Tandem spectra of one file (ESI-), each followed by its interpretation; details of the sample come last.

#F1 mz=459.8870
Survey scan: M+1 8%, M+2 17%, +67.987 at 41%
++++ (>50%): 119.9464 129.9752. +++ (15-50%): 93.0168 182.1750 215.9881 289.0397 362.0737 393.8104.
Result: Reads as inorganic or metal-containing ion. It comes off at 19.4 min. CE 25.

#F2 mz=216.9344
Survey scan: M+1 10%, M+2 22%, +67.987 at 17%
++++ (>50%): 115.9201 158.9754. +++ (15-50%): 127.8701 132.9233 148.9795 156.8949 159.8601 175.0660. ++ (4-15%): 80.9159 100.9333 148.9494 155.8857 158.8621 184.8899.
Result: Reads as inorganic or metal-containing ion. It comes off at 19.4 min. CE 25.

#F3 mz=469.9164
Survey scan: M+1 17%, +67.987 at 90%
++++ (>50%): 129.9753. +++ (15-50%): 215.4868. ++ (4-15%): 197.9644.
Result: Likely salt cluster ion: C6H6NO15Na6-. It comes off at 19.4 min. CE 25.

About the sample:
Sample origin: Homo sapiens
Mass spectrometer: ABI Sciex 6600 TripleTOF
Strain: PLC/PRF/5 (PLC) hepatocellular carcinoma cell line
Genotype: wild type
Material: Cultured cells
This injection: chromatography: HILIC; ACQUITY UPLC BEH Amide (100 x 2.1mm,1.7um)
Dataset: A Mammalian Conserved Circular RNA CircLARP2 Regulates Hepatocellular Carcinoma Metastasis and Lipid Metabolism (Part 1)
